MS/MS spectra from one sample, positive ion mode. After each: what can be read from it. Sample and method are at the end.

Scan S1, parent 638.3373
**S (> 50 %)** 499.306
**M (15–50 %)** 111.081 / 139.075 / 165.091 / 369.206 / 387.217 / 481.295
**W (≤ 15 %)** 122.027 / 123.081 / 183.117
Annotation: Likely formula C33H51NO9S ([M+H]+, ion C33H52NO9S+). Eluted at 3.1 min.
Peaks: 499.306 C30H43O6+ (loss of C3H9NO3S); 481.295 C30H41O5+ (loss of C3H11NO4S); 387.217 C23H31O5+; 369.206 C23H29O4+; 183.117 C14H15+; 165.091 C10H13O2+; 139.075 C8H11O2+; 123.081 C8H11O+; 122.027 C3H8NO2S+; 111.081 C7H11O+
Possible structures for C33H51NO9S [M+H]+ (probability): 0.14 CC1(C)C(=O)C(O)CC2C1=CCC1C2(C)C(=O)CC2(C)C(C(C)(O)C(=O)CC(SCC(N)C(=O)O)C(C)(C)O)C(O)CC12C (in silico); 0.86 other

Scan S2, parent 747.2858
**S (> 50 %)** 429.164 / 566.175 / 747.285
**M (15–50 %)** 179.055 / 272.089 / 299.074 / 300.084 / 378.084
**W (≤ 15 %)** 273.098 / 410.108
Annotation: The ion is C37H47O16+. Another ion of the same compound would help confirm this. Eluted at 3.1 min.

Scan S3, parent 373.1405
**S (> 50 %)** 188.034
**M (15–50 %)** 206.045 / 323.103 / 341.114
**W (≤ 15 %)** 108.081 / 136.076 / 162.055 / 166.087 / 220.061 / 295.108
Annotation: Likely formula C19H20N2O6 ([M+H]+, ion C19H21N2O6+). Eluted at 3.1 min.
Peaks: 341.114 C18H17N2O5+ (loss of CH4O); 323.103 C18H15N2O4+ (loss of CH6O2); 295.108 C17H15N2O3+ (loss of C2H6O3); 220.061 C11H10NO4+ (loss of C8H11NO2); 206.045 C10H8NO4+ (loss of C9H13NO2); 188.034 C10H6NO3+ (loss of C9H15NO3); 166.087 C9H12NO2+; 162.055 C9H8NO2+; 136.076 C8H10NO+; 108.081 C7H10N+

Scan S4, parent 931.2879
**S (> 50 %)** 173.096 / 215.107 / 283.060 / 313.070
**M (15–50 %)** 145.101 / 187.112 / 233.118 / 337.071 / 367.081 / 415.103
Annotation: By mass alone: 145.101 C11H13+. Eluted at 3.1 min.

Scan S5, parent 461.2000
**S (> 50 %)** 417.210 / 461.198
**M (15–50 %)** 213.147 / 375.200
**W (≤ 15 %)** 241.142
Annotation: Tentative composition C19H34NaO11+. Eluted at 3.1 min.
Peaks: 461.198 C19H34NaO11+ precursor; 417.210 C18H34NaO9+ (loss of CO2); 375.200 C16H32NaO8+ (loss of C3H2O3); 241.142 C11H22NaO4+; 213.147 C10H22NaO3+

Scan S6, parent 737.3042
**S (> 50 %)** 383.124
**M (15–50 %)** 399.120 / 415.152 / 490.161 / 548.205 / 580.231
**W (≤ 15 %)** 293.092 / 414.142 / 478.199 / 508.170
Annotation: No confident match or formula. Eluted at 3.1 min.

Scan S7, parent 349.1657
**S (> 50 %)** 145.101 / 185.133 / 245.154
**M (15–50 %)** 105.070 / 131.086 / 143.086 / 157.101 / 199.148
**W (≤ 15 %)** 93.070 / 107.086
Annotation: Tentative composition C19H25O6+. Eluted at 3.1 min.
Peaks: 245.154 C16H21O2+ (loss of C3H4O4); 199.148 C15H19+ (loss of C4H6O6); 185.133 C14H17+ (loss of C5H8O6); 157.101 C12H13+ (loss of C7H12O6); 145.101 C11H13+; 143.086 C11H11+; 131.086 C10H11+; 107.086 C8H11+; 105.070 C8H9+; 93.070 C7H9+

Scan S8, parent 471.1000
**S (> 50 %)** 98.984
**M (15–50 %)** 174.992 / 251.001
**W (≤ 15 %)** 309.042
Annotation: Unknown. Eluted at 3.0 min.

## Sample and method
Organism or sample type: Cucumis melo
MS platform: q-exactive
Study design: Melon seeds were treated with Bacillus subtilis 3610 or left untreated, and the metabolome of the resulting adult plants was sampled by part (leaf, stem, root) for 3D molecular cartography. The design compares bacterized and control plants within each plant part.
Sample: treatment: untreated seeds (control); material: leaf; time: 45 days plant
Dataset: Bacterized plants 2 - control and 3610
